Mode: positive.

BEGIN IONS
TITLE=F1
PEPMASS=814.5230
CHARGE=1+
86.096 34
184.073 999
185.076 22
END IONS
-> Tentative composition C43H77NO11P+. Likely class: Glycerophospholipids. Observed at 4.2 min. CE 30.
Annotated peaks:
  184.073 C5H15NO4P+

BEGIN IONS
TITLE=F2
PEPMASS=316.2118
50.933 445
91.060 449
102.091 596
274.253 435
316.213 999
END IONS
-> Composition C16H30NO5+; not identified further. This scan alone may not settle the call. The spectrum may be mixed. Observed at 4.2 min. CE 30.

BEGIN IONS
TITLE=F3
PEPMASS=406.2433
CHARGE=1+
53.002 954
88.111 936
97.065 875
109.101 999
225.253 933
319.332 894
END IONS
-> Tentative composition C19H36NO8+. This scan alone may not settle the call. Observed at 4.3 min. CE 30.
Annotated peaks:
  109.101 C8H13+
  97.065 C6H9O+
  53.002 C3HO+

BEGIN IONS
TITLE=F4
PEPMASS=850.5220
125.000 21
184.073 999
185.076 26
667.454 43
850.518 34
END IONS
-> Tentative composition C46H77NO11P+. Observed at 4.2 min. CE 30.
Annotated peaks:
  850.518 C46H77NO11P+ (precursor)
  184.073 C5H15NO4P+

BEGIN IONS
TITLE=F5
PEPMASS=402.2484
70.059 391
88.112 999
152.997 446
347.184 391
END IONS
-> Tentative composition C20H36NO7+. This scan alone may not settle the call. Some main peaks are unassigned, so the spectrum may be mixed. Observed at 4.3 min. CE 30.

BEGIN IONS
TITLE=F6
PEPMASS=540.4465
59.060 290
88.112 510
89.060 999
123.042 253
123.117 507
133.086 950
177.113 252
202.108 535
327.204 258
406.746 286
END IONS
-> Composition C28H62NO8+; not identified further. Likely class: Organooxygen compounds. This scan alone may not settle the call. The spectrum may be mixed. Observed at 4.3 min. CE 30.
Annotated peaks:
  202.108 C9H16NO4+
  123.117 C9H15+

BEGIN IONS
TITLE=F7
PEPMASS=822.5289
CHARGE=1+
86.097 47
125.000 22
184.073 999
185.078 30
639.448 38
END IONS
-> Tentative composition C45H77NO10P+. Observed at 4.3 min. CE 30.
Annotated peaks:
  184.073 C5H15NO4P+
  86.097 C5H12N+

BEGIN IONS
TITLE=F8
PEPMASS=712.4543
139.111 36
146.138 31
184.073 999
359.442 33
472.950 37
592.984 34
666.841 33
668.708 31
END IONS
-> A weak lead: PS O-32:5, C38H66NO9P, [M+H]+. Observed at 4.2 min. CE 30.
Annotated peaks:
  184.073 C5H15NO4P+

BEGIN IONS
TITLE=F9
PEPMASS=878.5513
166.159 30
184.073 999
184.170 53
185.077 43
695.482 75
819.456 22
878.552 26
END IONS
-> Tentative composition C48H81NO11P+. Observed at 4.3 min. CE 30.
Annotated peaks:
  878.552 C48H81NO11P+ (precursor)
  184.170 C11H22NO+
  184.073 C5H15NO4P+

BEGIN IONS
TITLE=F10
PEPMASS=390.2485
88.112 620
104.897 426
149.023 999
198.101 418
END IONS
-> Tentative composition C19H36NO7+. This scan alone may not settle the call. Observed at 4.2 min. CE 30.
Annotated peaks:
  149.023 C8H5O3+
  88.112 C5H14N+

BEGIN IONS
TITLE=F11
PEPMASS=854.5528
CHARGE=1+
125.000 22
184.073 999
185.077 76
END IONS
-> Tentative composition C46H81NO11P+. Observed at 4.3 min. CE 30.
Annotated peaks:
  184.073 C5H15NO4P+

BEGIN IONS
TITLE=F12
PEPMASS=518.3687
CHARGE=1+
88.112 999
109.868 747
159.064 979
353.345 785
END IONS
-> Composition C27H52NO8+; not identified further. This scan alone may not settle the call. The spectrum may be mixed. Observed at 4.2 min. CE 30.
Annotated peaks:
  159.064 C7H11O4+

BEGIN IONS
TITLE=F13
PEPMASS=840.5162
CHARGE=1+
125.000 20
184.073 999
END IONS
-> Tentative composition C46H76NNaO9P+. Another ion of the same compound would help confirm this. The spectrum may be mixed. Observed at 4.3 min. CE 30.

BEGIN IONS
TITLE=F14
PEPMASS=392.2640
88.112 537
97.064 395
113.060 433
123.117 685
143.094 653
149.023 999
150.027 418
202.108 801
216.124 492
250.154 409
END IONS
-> Tentative composition C19H38NO7+. Another ion of the same compound would help confirm this. The spectrum may be mixed. Observed at 4.3 min. CE 30.
Annotated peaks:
  216.124 C10H18NO4+
  202.108 C9H16NO4+
  149.023 C8H5O3+
  123.117 C9H15+
  113.060 C6H9O2+
  97.064 C6H9O+
  88.112 C5H14N+

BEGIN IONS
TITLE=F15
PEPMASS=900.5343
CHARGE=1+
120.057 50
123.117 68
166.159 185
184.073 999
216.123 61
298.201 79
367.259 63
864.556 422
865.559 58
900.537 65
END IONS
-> Precursor loses HCl to 864.556. Low-mass fragments fit 166.159 C11H20N+, 123.117 C9H15+. Observed at 4.2 min. CE 30.

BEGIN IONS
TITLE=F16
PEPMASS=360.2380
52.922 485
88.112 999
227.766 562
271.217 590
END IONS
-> Tentative composition C18H34NO6+. This scan alone may not settle the call. Some main peaks are unassigned, so the spectrum may be mixed. The spectrum may be mixed. Observed at 4.2 min. CE 30.

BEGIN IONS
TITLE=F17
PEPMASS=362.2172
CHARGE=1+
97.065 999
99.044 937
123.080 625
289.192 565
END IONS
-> Ion C17H32NO7+, likely [M+NH4]+ of C17H28O7; structure open. This scan alone may not settle the call. Observed at 4.3 min. CE 30.
Annotated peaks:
  123.080 C8H11O+
  99.044 C5H7O2+
  97.065 C6H9O+

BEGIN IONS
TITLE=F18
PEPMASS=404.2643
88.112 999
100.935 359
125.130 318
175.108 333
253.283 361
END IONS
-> Tentative composition C20H38NO7+. This scan alone may not settle the call. Some main peaks are unassigned, so the spectrum may be mixed. Observed at 4.3 min. CE 30.

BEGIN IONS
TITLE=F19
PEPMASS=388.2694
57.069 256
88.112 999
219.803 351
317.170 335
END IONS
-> Tentative composition C20H38NO6+. This scan alone may not settle the call. The spectrum may be mixed. Observed at 4.3 min. CE 30.
Annotated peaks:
  88.112 C5H14N+
  57.069 C4H9+

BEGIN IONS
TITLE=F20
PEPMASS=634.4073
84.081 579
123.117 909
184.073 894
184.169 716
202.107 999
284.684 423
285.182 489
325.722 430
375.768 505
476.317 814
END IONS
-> Tentative composition C32H61NO9P+. Likely class: Glycerophospholipids. This scan alone may not settle the call. The spectrum may be mixed. Observed at 4.2 min. CE 30.
Annotated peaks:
  285.182 C12H30O5P+
  202.107 C9H16NO4+
  184.169 C11H22NO+
  184.073 C5H15NO4P+
  123.117 C9H15+
  84.081 C5H10N+

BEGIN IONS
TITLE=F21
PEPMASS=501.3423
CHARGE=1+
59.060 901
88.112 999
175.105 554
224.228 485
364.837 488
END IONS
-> Composition C27H49O8+; not identified further. This scan alone may not settle the call. Some main peaks are unassigned, so the spectrum may be mixed. The spectrum may be mixed. Observed at 4.2 min. CE 30.

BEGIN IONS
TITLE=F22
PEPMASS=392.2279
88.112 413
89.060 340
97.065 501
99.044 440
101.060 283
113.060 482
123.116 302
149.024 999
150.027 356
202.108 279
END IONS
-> Tentative composition C18H34NO8+. This scan alone may not settle the call. The spectrum may be mixed. Observed at 4.2 min. CE 30.
Annotated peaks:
  149.024 C8H5O3+
  123.116 C9H15+
  113.060 C6H9O2+
  101.060 C5H9O2+
  99.044 C5H7O2+
  97.065 C6H9O+
  89.060 C4H9O2+
  88.112 C5H14N+

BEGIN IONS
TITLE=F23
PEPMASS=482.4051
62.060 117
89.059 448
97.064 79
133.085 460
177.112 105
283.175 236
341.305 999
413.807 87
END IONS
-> Ion C25H56NO7+, likely [M+NH4]+ of C25H52O7; structure open. The spectrum may be mixed. Observed at 4.2 min. CE 30.
Chance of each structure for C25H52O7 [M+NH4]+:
  CCCCCCCCCCCCCOCCOCCOCCOCCOCCOCCO (0.30)
  CCCCCCCCCCCC(C)OCCOCCOCCOCCOCCOCCO (in silico) (0.06)
  not listed (0.64)
Annotated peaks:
  283.175 C12H27O7+
  97.064 C6H9O+

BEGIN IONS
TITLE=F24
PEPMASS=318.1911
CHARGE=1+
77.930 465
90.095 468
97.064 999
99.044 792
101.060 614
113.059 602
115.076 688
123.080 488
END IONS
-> Tentative composition C15H28NO6+. Observed at 4.3 min. CE 30.
Annotated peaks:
  123.080 C8H11O+
  115.076 C6H11O2+
  113.059 C6H9O2+
  101.060 C5H9O2+
  99.044 C5H7O2+
  97.064 C6H9O+

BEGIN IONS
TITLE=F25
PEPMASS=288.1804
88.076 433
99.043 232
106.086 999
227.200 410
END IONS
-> Composition C14H26NO5+; not identified further. This scan alone may not settle the call. The spectrum may be mixed. Observed at 4.3 min. CE 30.
Annotated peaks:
  106.086 C4H12NO2+
  99.043 C5H7O2+
  88.076 C4H10NO+

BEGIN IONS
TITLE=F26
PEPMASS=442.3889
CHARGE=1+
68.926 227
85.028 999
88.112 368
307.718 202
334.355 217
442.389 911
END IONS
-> Tentative composition C26H52NO4+. Likely class: Fatty Acyls. Observed at 4.3 min. CE 30.
Annotated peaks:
  442.389 C26H52NO4+ (precursor)
  88.112 C5H14N+
  85.028 C4H5O2+

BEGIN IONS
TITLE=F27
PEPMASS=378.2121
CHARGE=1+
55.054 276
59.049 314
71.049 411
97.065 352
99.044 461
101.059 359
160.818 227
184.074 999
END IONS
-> Low-mass fragments fit 101.059 C5H9O2+, 99.044 C5H7O2+, 97.065 C6H9O+, 71.049 C4H7O+, 59.049 C3H7O+, 55.054 C4H7+. Observed at 4.3 min. CE 30.

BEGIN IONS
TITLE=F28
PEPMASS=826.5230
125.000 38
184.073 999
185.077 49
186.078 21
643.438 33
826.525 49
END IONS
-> Tentative composition C44H77NO11P+. Observed at 4.2 min. CE 30.
Annotated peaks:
  826.525 C44H77NO11P+ (precursor)
  184.073 C5H15NO4P+

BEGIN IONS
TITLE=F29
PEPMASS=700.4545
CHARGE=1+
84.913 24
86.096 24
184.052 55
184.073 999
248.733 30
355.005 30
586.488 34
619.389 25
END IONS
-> Likely the lipid PS 31:2 (C37H68NO10P, [M+H-H2O]+). This scan alone may not settle the call. Observed at 4.2 min. CE 30.
Annotated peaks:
  184.073 C5H15NO4P+

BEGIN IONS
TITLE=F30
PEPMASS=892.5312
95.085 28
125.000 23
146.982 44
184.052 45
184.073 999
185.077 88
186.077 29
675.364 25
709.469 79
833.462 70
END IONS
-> Tentative composition C46H80NNaO12P+. Another ion of the same compound would help confirm this. Observed at 4.2 min. CE 30.
Annotated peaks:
  146.982 C2H5NaO4P+

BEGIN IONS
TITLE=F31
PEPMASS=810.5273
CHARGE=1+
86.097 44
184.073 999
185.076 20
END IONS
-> Ion C44H77NO10P+, likely [M+H]+ of C44H76NO10P; structure open. Likely class: Glycerophospholipids. Observed at 4.3 min. CE 30.
Chance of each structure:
  CCCCCCCCCCCCCCCC(=O)OCC(COP(=O)([O-])OCC[N+](C)(C)C)OC(=O)CCCC=CCC1C=CC(=O)C1=CC1OC1CCCCC as [M+H]+ (0.04)
  CCCCCC=CC=CC(=O)CCCCCCCC(=O)OC(COC(=O)CCCCCCCCc1oc(CCC)c(C)c1C)COP(=O)(O)OCC[N+](C)(C)C as [M+H]+ (0.03)
  CCC=CCC(O)C=CC=CCCCCCCCC(=O)OC(COC(=O)CCCCCCCCc1oc(CCC)c(C)c1C)COP(=O)(O)OCC[N+](C)(C)C as [M+H]+ (0.03)
  CCC=CCC(O)C=CC=CCCCCCCCC(=O)OCC(COP(=O)(O)OCC[N+](C)(C)C)OC(=O)CCCCCCCCc1oc(CCC)c(C)c1C as [M+H]+ (0.03)
  not listed (0.87)
Annotated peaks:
  184.073 C5H15NO4P+
  86.097 C5H12N+

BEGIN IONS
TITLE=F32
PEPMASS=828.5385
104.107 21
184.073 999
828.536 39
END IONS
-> [M+H]+ of C44H78NO11P; a weak lead is CCCCCC=CCC1C(=CC2OC2CCCC(=O)OC(COC(=O)CCCCCCCCCCCCCCC)COP(=O)([O-])OCC[N+](C)(C)C)C(=O)CC1O or something close to it. Likely class: Glycerophospholipids. Observed at 4.3 min. CE 30.
Chance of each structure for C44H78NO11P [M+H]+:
  CCCCCC=CCC1C(=CC2OC2CCCC(=O)OC(COC(=O)CCCCCCCCCCCCCCC)COP(=O)([O-])OCC[N+](C)(C)C)C(=O)CC1O (0.41)
  CCCCCCC=CCCCCCCCC(=O)OCC(COP(=O)([O-])OCC[N+](C)(C)C)OC(=O)CCCC=CCC1C(=O)CC(O)C1C=CC(O)CCCCC (0.03)
  not listed (0.56)
Annotated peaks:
  828.536 C44H79NO11P+ (precursor)
  184.073 C5H15NO4P+

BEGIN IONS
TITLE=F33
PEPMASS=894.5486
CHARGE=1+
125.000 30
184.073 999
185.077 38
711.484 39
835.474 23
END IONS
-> Tentative composition C48H81NO12P+. This scan alone may not settle the call. Observed at 4.2 min. CE 30.
Annotated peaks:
  184.073 C5H15NO4P+

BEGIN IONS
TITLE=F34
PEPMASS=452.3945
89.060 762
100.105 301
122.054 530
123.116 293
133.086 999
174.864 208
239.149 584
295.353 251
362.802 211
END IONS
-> Tentative composition C24H54NO6+. The spectrum may be mixed. Observed at 4.2 min. CE 30.
Chance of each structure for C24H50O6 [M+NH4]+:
  CCCCCCCCCCCCCCOCCOCCOCCOCCOCCO (0.22)
  not listed (0.78)
Annotated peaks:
  239.149 C10H23O6+
  123.116 C9H15+

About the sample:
Sample origin: Caenorhabditis elegans
Acquired on: Thermo Orbitrap ID-X Tribrid
Medium: NGM plates with OP50, 51 mM NaCl
Genotype: wild type
Material: whole worms (day 1 adults)
Time: day 1 adult
Method: positive mode lipidomics, C18
Run details: sample source: C.Elegans tissue
Project: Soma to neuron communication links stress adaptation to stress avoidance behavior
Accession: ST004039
